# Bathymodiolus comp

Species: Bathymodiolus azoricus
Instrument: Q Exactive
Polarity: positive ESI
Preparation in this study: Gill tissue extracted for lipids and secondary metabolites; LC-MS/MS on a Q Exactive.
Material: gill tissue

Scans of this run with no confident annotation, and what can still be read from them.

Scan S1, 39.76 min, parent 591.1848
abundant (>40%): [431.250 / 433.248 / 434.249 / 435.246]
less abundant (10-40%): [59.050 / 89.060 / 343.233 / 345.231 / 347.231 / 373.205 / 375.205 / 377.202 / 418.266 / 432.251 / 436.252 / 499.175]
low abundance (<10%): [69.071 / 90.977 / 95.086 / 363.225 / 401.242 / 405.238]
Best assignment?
Low-mass fragments fit 95.086 C7H11+, 89.060 C4H9O2+, 69.071 C5H9+, 59.050 C3H7O+. No formula scored well. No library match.

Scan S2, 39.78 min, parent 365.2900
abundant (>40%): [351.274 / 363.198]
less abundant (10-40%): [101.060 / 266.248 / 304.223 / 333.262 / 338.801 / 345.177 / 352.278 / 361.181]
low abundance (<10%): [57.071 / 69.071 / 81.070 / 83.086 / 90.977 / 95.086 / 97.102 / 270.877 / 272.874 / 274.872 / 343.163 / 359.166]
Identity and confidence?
Low-mass fragments fit 101.060 C5H9O2+, 69.071 C5H9+. No formula scored well. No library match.

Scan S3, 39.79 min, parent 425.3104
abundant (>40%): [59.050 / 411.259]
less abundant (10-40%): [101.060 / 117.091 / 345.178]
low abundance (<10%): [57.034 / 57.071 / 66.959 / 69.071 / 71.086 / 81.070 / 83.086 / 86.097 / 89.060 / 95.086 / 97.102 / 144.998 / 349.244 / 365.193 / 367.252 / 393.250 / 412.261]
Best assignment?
Likely PPG (7), CC(O)COC(C)COC(C)COC(C)COC(C)COC(C)COC(C)CO or a close isomer (C21H44O8, [M+H]+). Class: Organooxygen compounds.
Chance of each structure for C21H44O8 [M+H]+: 0.33 PPG (7), CC(O)COC(C)COC(C)COC(C)COC(C)COC(C)COC(C)CO; 0.06 CC(O)COCC(C)OCC(C)OCC(C)OCC(C)OCC(C)OCC(C)O; 0.61 other
Peaks: 144.998 CH5O8+; 117.091 C6H13O2+; 101.060 C5H9O2+; 97.102 C7H13+; 95.086 C7H11+; 83.086 C6H11+; 81.070 C6H9+; 71.086 C5H11+; 69.071 C5H9+; 59.050 C3H7O+; 57.071 C4H9+; 57.034 C3H5O+

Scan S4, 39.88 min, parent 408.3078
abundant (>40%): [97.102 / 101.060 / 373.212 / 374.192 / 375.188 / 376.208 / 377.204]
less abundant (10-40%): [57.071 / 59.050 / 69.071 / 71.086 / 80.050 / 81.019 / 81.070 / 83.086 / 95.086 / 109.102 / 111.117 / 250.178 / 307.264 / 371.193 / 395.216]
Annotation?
Low-mass fragments fit 111.117 C8H15+, 109.102 C8H13+, 101.060 C5H9O2+, 97.102 C7H13+, 95.086 C7H11+, 83.086 C6H11+, 81.070 C6H9+, 80.050 C5H6N+, 71.086 C5H11+, 69.071 C5H9+. No formula scored well. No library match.

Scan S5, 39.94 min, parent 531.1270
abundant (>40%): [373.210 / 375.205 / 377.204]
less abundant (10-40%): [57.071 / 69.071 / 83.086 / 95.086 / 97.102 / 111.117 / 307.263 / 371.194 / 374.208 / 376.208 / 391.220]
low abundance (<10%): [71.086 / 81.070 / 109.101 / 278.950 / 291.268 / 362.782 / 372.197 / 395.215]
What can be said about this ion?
Low-mass fragments fit 111.117 C8H15+, 109.101 C8H13+, 97.102 C7H13+, 95.086 C7H11+, 83.086 C6H11+, 81.070 C6H9+, 69.071 C5H9+. No formula scored well. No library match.

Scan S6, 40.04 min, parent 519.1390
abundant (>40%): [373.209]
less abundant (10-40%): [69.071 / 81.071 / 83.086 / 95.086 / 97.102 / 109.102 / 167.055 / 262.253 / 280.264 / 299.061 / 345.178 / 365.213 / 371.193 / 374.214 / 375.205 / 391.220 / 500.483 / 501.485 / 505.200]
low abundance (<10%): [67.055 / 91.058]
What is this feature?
Low-mass fragments fit 109.102 C8H13+, 97.102 C7H13+, 95.086 C7H11+, 83.086 C6H11+, 81.071 C6H9+, 69.071 C5H9+, 67.055 C5H7+. No formula scored well. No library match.

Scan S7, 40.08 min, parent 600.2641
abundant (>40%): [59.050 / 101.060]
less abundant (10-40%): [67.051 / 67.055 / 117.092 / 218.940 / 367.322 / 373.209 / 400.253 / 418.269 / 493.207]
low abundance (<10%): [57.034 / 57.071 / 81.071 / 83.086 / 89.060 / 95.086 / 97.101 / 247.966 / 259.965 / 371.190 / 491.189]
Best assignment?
Low-mass fragments fit 117.092 C6H13O2+, 101.060 C5H9O2+, 97.101 C7H13+, 95.086 C7H11+, 89.060 C4H9O2+, 83.086 C6H11+, 81.071 C6H9+, 57.034 C3H5O+. No formula scored well. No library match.

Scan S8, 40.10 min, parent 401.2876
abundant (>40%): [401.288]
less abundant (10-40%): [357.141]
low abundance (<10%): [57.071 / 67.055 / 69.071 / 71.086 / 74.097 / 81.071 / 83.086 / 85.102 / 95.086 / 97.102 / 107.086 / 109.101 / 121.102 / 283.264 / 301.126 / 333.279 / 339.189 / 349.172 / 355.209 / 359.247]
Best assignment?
Low-mass fragments fit 121.102 C9H13+, 109.101 C8H13+, 107.086 C8H11+, 97.102 C7H13+, 95.086 C7H11+, 85.102 C6H13+, 83.086 C6H11+, 81.071 C6H9+, 74.097 C4H12N+, 71.086 C5H11+, 69.071 C5H9+, 67.055 C5H7+, 57.071 C4H9+. No formula scored well. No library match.

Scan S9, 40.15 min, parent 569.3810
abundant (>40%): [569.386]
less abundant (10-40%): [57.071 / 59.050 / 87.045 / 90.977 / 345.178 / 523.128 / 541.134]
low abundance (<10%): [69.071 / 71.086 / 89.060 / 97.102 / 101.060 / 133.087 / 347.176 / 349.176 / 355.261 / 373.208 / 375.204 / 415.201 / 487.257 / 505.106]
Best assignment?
Ion formula probably C33H54NaO6+. The call may need more than this one scan.

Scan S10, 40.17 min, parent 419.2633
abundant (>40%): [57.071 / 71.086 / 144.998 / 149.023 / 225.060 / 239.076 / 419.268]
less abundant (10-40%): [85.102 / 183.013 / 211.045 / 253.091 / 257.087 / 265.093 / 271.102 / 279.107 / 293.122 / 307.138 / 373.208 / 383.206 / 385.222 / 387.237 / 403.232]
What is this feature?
Low-mass fragments fit 85.102 C6H13+, 71.086 C5H11+. No formula scored well. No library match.

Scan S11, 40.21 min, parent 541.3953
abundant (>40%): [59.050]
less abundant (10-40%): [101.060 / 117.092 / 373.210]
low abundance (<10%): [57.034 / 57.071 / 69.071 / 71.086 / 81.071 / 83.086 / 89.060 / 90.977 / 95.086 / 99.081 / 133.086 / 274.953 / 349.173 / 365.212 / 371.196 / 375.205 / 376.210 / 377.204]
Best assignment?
Tentatively PPG (9), CC(O)COC(C)COC(C)COC(C)COC(C)COC(C)COC(C)COC(C)COC(C)CO (C27H56O10, [M+H]+).
Chance of each structure for C27H56O10 [M+H]+: 0.60 PPG (9), CC(O)COC(C)COC(C)COC(C)COC(C)COC(C)COC(C)COC(C)COC(C)CO; 0.40 other
Peaks: 133.086 C6H13O3+; 117.092 C6H13O2+; 101.060 C5H9O2+; 89.060 C4H9O2+; 71.086 C5H11+; 59.050 C3H7O+; 57.071 C4H9+; 57.034 C3H5O+

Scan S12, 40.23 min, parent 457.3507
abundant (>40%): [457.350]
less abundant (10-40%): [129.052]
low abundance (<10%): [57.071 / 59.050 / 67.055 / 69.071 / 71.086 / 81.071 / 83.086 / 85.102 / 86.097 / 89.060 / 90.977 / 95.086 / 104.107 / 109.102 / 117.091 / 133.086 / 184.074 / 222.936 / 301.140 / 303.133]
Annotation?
Low-mass fragments fit 117.091 C6H13O2+, 109.102 C8H13+, 104.107 C5H14NO+, 95.086 C7H11+, 89.060 C4H9O2+, 86.097 C5H12N+, 85.102 C6H13+, 83.086 C6H11+, 81.071 C6H9+, 71.086 C5H11+, 69.071 C5H9+, 67.055 C5H7+, 57.071 C4H9+. No formula scored well. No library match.

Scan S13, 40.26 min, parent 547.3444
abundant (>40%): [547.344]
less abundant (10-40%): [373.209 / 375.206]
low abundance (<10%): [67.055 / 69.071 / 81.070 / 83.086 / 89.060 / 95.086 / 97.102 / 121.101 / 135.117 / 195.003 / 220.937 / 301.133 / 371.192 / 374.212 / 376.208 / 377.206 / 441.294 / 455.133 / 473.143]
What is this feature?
Low-mass fragments fit 135.117 C10H15+, 121.101 C9H13+, 97.102 C7H13+, 95.086 C7H11+, 89.060 C4H9O2+, 83.086 C6H11+, 81.070 C6H9+, 69.071 C5H9+, 67.055 C5H7+. No formula scored well. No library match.

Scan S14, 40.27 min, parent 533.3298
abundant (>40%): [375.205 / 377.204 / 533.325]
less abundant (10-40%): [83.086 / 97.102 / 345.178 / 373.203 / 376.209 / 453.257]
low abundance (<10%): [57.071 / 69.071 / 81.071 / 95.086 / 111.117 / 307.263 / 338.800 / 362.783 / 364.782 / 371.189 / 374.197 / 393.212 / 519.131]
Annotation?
Low-mass fragments fit 111.117 C8H15+, 97.102 C7H13+, 95.086 C7H11+, 83.086 C6H11+, 81.071 C6H9+, 69.071 C5H9+. No formula scored well. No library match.

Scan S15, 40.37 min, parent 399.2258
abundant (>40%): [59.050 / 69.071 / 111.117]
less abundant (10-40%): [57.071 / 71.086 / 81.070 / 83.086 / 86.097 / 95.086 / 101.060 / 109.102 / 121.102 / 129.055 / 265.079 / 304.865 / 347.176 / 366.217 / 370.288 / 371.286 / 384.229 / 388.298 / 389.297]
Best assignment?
Low-mass fragments fit 129.055 C6H9O3+, 121.102 C9H13+, 111.117 C8H15+, 109.102 C8H13+, 101.060 C5H9O2+, 95.086 C7H11+, 86.097 C5H12N+, 83.086 C6H11+, 81.070 C6H9+, 71.086 C5H11+, 69.071 C5H9+. No formula scored well. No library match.

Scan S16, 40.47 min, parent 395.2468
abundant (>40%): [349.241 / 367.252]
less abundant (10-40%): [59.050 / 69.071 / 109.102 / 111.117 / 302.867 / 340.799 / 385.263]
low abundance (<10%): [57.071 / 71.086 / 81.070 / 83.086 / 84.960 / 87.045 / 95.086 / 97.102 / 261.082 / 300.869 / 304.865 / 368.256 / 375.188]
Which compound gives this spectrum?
Neutral losses: CO to 367.252. Tentative formulas, best first: C19H39O6S+ 0.63. The first would be C19H38O6S as [M+H]+. If C19H39O6S+: assigned ions: 367.252 C18H39O5S+, 349.241 C18H37O4S+, 111.117 C8H15+, 109.102 C8H13+, 97.102 C7H13+, 95.086 C7H11+, 87.045 C4H7O2+, 83.086 C6H11+, 81.070 C6H9+, 71.086 C5H11+, 69.071 C5H9+, 59.050 C3H7O+, 57.071 C4H9+. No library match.

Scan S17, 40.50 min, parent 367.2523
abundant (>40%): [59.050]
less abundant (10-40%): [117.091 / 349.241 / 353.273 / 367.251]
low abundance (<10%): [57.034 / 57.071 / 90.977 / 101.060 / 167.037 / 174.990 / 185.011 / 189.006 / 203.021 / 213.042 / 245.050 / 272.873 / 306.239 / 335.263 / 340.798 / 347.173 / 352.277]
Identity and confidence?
Low-mass fragments fit 117.091 C6H13O2+, 101.060 C5H9O2+. No formula scored well. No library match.

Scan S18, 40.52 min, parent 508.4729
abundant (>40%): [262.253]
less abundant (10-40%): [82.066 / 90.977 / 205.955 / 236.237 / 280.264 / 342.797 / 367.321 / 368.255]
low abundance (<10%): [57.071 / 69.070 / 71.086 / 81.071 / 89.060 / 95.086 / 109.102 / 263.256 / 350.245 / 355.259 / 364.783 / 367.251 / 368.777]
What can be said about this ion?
Likely the lipid Cer 32:2;O2 (C32H61NO3, [M+H]+).
Peaks: 367.321 C23H43O3+; 280.264 C18H34NO+; 262.253 C18H32N+; 236.237 C16H30N+; 109.102 C8H13+; 95.086 C7H11+; 82.066 C5H8N+; 81.071 C6H9+; 71.086 C5H11+; 69.070 C5H9+; 57.071 C4H9+

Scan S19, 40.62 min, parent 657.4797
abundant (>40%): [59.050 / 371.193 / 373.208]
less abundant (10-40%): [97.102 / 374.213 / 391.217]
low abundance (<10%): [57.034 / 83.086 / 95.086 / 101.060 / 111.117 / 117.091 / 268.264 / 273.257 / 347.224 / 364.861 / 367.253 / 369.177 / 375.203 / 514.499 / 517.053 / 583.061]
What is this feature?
Likely PPG (11), CC(O)COC(C)COC(C)COC(C)COC(C)COC(C)COC(C)COC(C)COC(C)COC(C)COC(C)CO (C33H68O12, [M+H]+). A better scan would help confirm this.
Chance of each structure for C33H68O12 [M+H]+: 0.72 PPG (11), CC(O)COC(C)COC(C)COC(C)COC(C)COC(C)COC(C)COC(C)COC(C)COC(C)COC(C)CO; 0.28 other
Peaks: 373.208 C15H33O10+; 371.193 C15H31O10+; 273.257 C20H33+; 117.091 C6H13O2+; 111.117 C8H15+; 101.060 C5H9O2+; 97.102 C7H13+; 95.086 C7H11+; 83.086 C6H11+; 59.050 C3H7O+; 57.034 C3H5O+

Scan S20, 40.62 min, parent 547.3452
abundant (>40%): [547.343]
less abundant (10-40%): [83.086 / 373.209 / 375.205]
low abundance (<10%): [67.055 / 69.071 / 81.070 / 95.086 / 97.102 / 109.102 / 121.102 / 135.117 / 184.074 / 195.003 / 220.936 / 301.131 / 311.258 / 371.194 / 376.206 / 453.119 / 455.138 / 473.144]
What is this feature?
Low-mass fragments fit 135.117 C10H15+, 121.102 C9H13+, 109.102 C8H13+, 97.102 C7H13+, 95.086 C7H11+, 83.086 C6H11+, 81.070 C6H9+, 69.071 C5H9+, 67.055 C5H7+. No formula scored well. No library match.

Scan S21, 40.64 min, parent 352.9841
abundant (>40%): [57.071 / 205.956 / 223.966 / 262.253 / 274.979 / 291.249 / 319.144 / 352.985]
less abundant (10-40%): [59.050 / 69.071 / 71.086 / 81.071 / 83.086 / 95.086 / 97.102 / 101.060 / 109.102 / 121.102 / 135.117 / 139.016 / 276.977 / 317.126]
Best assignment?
Low-mass fragments fit 135.117 C10H15+, 121.102 C9H13+, 109.102 C8H13+, 101.060 C5H9O2+, 97.102 C7H13+, 95.086 C7H11+, 83.086 C6H11+, 81.071 C6H9+, 71.086 C5H11+, 69.071 C5H9+, 59.050 C3H7O+. No formula scored well. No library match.

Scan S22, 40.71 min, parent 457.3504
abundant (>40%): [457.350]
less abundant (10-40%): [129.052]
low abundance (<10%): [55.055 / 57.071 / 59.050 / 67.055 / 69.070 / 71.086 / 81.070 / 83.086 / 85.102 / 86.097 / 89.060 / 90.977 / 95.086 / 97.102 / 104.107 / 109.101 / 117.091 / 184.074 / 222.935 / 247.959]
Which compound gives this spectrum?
Low-mass fragments fit 117.091 C6H13O2+, 109.101 C8H13+, 104.107 C5H14NO+, 97.102 C7H13+, 95.086 C7H11+, 89.060 C4H9O2+, 86.097 C5H12N+, 85.102 C6H13+, 83.086 C6H11+, 81.070 C6H9+, 71.086 C5H11+, 69.070 C5H9+, 67.055 C5H7+, 55.055 C4H7+. No formula scored well. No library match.
